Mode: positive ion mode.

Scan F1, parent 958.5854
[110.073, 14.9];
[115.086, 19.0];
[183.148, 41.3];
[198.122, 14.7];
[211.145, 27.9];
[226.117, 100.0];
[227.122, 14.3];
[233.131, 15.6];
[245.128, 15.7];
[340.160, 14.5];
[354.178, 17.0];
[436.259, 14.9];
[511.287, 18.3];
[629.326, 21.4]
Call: Low-mass fragments fit 115.086 C5H11N2O+. Formula: undetermined. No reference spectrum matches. tR 5.0 min.

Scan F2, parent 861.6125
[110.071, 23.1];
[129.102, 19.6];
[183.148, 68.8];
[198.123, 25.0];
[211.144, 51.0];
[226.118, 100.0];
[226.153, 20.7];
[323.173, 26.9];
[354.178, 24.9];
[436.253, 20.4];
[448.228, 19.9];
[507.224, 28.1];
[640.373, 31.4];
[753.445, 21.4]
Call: Low-mass fragments fit 129.102 C6H13N2O+, 110.071 C5H8N3+. Often a marker: 110.071 (histidine immonium); isomers are possible. Formula: undetermined. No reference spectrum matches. tR 5.0 min.

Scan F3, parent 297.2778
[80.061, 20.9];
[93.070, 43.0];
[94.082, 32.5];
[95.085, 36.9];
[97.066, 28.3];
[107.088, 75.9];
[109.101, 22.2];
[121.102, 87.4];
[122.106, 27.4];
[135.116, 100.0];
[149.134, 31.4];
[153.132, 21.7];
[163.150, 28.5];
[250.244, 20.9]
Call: Composition C19H37O2+; not identified further. A better scan would help confirm this. Much of the strong signal is not assigned to this ion. tR 9.4 min.

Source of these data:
Organism or sample type: Homo sapiens
Mass spectrometer: maXis
Study design: Untargeted LC-MS/MS metabolomics of human breast milk samples from healthy donors, extracted with methanol-water and run in plates alongside solvent blanks. The deposit is a sample collection without an intervention or group comparison.
Material: breast milk
Extract: methanol-water (4:1)
Method: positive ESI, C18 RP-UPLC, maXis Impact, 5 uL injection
Clinical group: healthy
Keywords: breast milk, GNPS, SEED CMI
Repository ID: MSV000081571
